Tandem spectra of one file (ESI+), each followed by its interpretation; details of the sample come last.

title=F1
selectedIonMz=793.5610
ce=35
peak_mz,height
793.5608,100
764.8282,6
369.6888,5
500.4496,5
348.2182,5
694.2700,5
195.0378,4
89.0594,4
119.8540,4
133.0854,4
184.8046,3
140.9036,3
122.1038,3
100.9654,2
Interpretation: Best ion formula, uncertain: C40H82NaO13+. Another ion of the same compound would help confirm this. Observed at 1.8 min.

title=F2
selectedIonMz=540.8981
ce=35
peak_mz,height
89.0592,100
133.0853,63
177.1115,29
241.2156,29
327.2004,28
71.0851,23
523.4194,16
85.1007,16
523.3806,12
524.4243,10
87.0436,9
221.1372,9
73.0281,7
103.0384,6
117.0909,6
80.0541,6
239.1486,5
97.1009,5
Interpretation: No annotation. Observed at 1.8 min.

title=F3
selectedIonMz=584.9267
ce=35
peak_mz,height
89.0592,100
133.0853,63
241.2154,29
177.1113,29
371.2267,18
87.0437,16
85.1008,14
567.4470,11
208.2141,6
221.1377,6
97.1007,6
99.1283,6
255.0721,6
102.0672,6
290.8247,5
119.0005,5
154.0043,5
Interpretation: Reads as multiply charged ion. Another ion of the same compound would help confirm this. Confidence 0.90. The spectrum may be mixed. Observed at 1.9 min.

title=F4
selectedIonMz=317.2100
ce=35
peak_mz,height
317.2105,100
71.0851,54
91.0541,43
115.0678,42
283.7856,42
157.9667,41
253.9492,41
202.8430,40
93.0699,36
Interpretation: Ion C20H29O3+, likely [M+H]+ of C20H28O3; structure open. Observed at 1.9 min.

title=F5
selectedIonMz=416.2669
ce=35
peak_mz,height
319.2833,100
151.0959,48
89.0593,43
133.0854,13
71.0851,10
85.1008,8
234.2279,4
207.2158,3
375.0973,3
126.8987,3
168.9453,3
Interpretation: Tentatively 2-[2-(2-dodecoxyethoxy)ethoxy]ethyl hydrogen sulfate, CCCCCCCCCCCCOCCOCCOCCOS(=O)(=O)O or a related isomer (C18H38O7S, [M+NH4]+). Likely class: Organic sulfuric acids and derivatives. Confidence 0.68. Observed at 1.9 min.
Peak formulas, by exact mass: 71.0851 C5H11+; 85.1008 C6H13+; 89.0593 C4H9O2+; 133.0854 C6H13O3+; 151.0959 C6H15O4+; 319.2833 C18H39O4+ (loss of H3NO3S)
Chance of each structure for C18H38O7S [M+NH4]+: 2-[2-(2-dodecoxyethoxy)ethoxy]ethyl hydrogen sulfate, CCCCCCCCCCCCOCCOCCOCCOS(=O)(=O)O: 68%; not listed: 32%

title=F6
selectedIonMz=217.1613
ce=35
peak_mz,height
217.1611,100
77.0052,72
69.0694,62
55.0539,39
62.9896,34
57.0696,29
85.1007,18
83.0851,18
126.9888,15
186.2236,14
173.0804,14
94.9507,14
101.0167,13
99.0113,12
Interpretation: Ion C12H25OS+, likely [M+H]+ of C12H24OS; structure open. This scan alone may not settle the call. Confidence 0.88. Observed at 1.9 min.
Peak formulas, by exact mass: 55.0539 C4H7+; 57.0696 C4H9+; 62.9896 CH3OS+; 69.0694 C5H9+; 77.0052 C2H5OS+; 83.0851 C6H11+; 85.1007 C6H13+; 217.1611 C12H25OS+ (precursor)

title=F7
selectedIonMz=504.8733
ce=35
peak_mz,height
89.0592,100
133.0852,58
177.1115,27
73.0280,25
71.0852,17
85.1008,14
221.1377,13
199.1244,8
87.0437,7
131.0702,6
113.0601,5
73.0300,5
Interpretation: Unassigned. The spectrum may be mixed. Observed at 1.9 min.

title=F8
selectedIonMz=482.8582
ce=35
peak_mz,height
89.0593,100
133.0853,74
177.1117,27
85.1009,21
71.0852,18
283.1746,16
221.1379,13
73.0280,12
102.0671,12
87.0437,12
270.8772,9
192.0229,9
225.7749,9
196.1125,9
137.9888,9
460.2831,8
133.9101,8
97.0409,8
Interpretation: Unknown. The spectrum may be mixed. Observed at 1.9 min.

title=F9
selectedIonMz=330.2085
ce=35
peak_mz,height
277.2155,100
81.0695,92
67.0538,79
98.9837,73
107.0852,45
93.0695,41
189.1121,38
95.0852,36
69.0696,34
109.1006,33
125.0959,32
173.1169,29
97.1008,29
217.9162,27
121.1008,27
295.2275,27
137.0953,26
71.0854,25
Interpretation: No confident match or formula. Observed at 1.9 min.

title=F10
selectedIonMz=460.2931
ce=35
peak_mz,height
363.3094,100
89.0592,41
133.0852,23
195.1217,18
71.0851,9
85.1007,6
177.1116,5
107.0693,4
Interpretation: [M+NH4]+ of C20H42O8S; probably CCCCCCCCCCCCOCCOCCOCCOCCOS(=O)(=O)O or a near isomer. Likely class: Organic sulfuric acids and derivatives. Confidence 0.75. The spectrum may be mixed. Observed at 1.9 min.
Peak formulas, by exact mass: 71.0851 C5H11+; 85.1007 C6H13+; 89.0592 C4H9O2+; 133.0852 C6H13O3+; 177.1116 C8H17O4+; 195.1217 C8H19O5+; 363.3094 C20H43O5+ (loss of H3NO3S)
Chance of each structure for C20H42O8S [M+NH4]+: CCCCCCCCCCCCOCCOCCOCCOCCOS(=O)(=O)O: 75%; not listed: 25%

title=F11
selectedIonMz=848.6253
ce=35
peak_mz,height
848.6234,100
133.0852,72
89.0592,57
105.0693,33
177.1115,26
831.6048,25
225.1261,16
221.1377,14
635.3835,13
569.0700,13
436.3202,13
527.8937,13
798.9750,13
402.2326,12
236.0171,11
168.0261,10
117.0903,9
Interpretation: Unknown. Observed at 1.9 min.

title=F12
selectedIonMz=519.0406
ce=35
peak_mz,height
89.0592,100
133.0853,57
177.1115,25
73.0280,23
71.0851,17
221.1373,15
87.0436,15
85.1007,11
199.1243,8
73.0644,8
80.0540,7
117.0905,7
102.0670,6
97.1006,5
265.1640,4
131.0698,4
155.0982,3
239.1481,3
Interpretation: Unknown. Observed at 1.9 min.

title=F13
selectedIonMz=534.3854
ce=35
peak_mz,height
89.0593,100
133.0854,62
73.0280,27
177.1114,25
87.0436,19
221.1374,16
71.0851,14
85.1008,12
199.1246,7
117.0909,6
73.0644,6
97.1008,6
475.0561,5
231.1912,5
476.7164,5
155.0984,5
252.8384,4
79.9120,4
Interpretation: Unknown. The spectrum may be mixed. Observed at 1.9 min.

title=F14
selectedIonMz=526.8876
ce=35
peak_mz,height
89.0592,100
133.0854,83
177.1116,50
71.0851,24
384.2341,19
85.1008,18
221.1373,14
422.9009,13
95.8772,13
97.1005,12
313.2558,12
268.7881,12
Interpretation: No annotation. The spectrum may be mixed. Observed at 1.9 min.

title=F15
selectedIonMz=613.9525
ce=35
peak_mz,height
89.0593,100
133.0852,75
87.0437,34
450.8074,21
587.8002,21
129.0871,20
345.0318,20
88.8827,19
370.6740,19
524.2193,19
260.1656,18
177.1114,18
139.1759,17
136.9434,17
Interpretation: Unknown. Observed at 1.9 min.

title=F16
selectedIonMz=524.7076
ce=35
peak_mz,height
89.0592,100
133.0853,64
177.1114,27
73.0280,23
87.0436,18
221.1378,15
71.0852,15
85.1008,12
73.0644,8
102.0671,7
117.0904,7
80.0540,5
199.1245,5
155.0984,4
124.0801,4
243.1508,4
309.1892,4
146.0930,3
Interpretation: No confident match or formula. Observed at 1.9 min.

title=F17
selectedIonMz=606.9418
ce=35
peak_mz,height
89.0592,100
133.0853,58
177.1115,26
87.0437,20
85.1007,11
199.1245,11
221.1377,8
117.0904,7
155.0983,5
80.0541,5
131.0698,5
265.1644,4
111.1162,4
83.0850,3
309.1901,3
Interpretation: No annotation. The spectrum may be mixed. Observed at 1.9 min.

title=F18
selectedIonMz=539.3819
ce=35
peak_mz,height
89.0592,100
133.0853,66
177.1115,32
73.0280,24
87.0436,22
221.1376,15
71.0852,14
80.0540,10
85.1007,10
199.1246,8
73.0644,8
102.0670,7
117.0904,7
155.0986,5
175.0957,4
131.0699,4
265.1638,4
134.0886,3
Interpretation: No annotation. Observed at 2.0 min.

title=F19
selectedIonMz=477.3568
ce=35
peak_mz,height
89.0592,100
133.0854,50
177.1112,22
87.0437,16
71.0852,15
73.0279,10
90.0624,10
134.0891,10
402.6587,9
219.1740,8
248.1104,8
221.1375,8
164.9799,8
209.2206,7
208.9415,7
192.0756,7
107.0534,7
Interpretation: Reads as multiply charged ion. Another ion of the same compound would help confirm this. Confidence 0.90. The spectrum may be mixed. Observed at 2.0 min.

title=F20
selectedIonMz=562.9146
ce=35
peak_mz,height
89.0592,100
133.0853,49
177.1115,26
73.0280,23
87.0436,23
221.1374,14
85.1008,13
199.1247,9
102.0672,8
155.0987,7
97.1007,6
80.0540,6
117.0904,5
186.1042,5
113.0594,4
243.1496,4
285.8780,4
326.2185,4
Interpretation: Unknown. The spectrum may be mixed. Observed at 2.0 min.

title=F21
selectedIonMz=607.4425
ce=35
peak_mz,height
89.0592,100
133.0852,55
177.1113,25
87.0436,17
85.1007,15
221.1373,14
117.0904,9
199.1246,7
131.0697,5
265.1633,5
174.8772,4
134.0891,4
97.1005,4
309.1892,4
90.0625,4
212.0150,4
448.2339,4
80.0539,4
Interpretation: No confident match or formula. Observed at 2.0 min.

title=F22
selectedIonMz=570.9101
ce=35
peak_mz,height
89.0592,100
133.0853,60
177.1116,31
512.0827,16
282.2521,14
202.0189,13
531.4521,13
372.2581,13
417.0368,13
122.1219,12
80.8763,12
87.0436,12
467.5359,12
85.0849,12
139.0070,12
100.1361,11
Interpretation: No annotation. The spectrum may be mixed. Observed at 2.0 min.

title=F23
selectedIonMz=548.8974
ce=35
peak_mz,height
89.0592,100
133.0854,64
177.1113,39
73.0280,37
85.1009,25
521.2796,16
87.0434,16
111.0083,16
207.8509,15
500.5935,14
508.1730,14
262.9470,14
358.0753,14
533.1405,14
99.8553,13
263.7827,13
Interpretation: Unassigned. The spectrum may be mixed. Observed at 2.0 min.

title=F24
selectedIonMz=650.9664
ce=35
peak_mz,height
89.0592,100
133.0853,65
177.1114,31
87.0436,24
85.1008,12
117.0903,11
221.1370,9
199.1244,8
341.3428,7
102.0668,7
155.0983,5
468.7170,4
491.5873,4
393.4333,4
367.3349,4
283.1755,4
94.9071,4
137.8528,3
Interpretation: Reads as multiply charged ion. Another ion of the same compound would help confirm this. Confidence 0.90. Observed at 2.0 min.

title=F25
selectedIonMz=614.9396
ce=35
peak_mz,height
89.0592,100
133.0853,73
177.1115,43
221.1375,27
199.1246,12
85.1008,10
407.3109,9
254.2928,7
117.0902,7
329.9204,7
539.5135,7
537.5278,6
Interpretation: No confident match or formula. The spectrum may be mixed. Observed at 2.0 min.

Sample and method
Organism: Homo sapiens
Mass spectrometer: Obitrap ID-X Tribrid
Study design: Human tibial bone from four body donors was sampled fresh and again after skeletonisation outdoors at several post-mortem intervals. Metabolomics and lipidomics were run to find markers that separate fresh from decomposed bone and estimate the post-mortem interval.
Time: 2-10 days (fresh, pre-placement)
Clinical group: deceased body donor
Decomposition stage: Fresh
Method: HILIC, positive ESI, metabolomics
Material: tibial bone
Dataset: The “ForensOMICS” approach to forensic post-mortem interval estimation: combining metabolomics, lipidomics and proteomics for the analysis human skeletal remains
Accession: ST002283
